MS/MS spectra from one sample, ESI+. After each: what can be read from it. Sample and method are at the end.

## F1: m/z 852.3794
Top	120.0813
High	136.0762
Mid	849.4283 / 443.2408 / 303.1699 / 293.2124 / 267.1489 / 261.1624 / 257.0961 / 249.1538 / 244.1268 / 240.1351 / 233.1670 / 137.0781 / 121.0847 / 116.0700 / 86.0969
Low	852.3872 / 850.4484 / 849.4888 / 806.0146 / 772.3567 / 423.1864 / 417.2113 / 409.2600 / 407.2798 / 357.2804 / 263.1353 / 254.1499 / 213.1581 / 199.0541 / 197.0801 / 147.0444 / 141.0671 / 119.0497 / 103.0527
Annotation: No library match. Formula: undetermined. By mass alone: 116.0700 C5H10NO2+, 86.0969 C5H12N+. Commonly read as 86.0969 (leucine or isoleucine immonium), though other structures fit. Retention time: 5.4 min.

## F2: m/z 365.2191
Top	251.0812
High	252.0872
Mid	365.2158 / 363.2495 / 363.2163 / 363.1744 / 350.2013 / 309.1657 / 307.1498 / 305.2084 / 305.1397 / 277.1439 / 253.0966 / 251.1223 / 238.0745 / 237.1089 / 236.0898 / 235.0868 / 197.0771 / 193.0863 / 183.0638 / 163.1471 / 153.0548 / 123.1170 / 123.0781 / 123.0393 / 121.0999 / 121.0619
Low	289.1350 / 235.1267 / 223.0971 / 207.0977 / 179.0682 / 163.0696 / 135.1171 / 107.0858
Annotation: Likely formula C23H28N2O2 ([M+H]+, ion C23H29N2O2+). This scan alone may not settle the call. Retention time: 8.5 min.
Structure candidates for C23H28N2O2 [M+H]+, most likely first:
1-(methylamino)-4-(octylamino)anthracene-9,10-dione, CCCCCCCCNc1ccc(NC)c2c1C(=O)c1ccccc1C2=O 0.26
1-(2-ethylhexylamino)-4-(methylamino)anthracene-9,10-dione, CCCCC(CC)CNc1ccc(NC)c2c1C(=O)c1ccccc1C2=O 0.14
something else 0.60
Peaks:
107.0858 C8H11+
121.0999 C9H13+
123.1170 C9H15+
135.1171 C10H15+
163.1471 C12H19+
235.0868 C15H11N2O+
251.0812 C15H11N2O2+
253.0966 C15H13N2O2+

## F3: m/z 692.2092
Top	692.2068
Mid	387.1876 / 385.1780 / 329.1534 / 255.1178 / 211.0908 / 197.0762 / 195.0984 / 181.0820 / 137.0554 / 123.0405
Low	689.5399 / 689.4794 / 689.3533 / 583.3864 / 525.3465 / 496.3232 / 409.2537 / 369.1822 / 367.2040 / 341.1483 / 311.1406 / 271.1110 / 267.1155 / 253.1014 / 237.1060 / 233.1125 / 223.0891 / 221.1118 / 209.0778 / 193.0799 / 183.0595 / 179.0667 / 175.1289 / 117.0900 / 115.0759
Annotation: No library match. Formula: undetermined. Retention time: 10.2 min.

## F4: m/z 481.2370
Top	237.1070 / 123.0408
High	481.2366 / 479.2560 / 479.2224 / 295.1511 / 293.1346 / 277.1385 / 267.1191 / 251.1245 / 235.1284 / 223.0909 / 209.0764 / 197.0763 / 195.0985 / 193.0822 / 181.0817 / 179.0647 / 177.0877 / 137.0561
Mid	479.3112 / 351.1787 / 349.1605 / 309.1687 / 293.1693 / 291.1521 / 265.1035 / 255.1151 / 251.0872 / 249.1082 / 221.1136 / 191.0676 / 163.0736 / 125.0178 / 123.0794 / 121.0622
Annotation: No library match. Formula: undetermined. Retention time: 10.7 min.

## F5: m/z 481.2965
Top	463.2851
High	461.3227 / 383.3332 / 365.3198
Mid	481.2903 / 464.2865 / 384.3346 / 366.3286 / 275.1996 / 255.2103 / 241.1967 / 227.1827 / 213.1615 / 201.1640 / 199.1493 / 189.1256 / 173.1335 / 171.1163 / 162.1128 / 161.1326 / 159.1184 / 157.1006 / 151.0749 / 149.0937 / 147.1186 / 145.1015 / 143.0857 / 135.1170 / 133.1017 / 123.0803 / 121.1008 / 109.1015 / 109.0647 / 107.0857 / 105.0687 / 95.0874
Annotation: Likely formula C27H48O7S ([M+H-2H2O]+, ion C27H45O5S+). This scan alone may not settle the call. Retention time: 5.6 min.
Peaks:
95.0874 C7H11+
105.0687 C8H9+
107.0857 C8H11+
109.0647 C7H9O+
109.1015 C8H13+
121.1008 C9H13+
123.0803 C8H11O+
133.1017 C10H13+
135.1170 C10H15+
143.0857 C11H11+
145.1015 C11H13+
151.0749 C9H11O2+
157.1006 C12H13+
159.1184 C12H15+
161.1326 C12H17+
171.1163 C13H15+
173.1335 C13H17+
189.1256 C13H17O+
199.1493 C15H19+
201.1640 C15H21+
213.1615 C16H21+
227.1827 C14H27S+
255.2103 C19H27+
275.1996 C18H27O2+
365.3198 C24H45S+
383.3332 C27H43O+
463.2851 C27H43O4S+

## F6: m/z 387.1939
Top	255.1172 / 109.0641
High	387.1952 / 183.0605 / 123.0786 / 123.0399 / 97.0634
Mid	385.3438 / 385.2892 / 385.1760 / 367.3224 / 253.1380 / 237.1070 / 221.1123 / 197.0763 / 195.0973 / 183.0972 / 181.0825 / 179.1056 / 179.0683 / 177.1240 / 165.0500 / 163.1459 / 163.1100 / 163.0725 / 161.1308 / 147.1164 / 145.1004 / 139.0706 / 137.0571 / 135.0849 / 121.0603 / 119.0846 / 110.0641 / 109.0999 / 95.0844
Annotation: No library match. Candidate ion formulas, none certain: C18H31N2O5S+ 0.13. Retention time: 10.2 min.

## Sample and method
Organism or sample type: Mus musculus
Instrument: maXis
Preparation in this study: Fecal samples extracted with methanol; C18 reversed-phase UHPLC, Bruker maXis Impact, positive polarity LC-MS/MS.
Extract: methanol
Method: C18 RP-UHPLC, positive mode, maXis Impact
Material: feces
Title: SEED Mouse Fecal
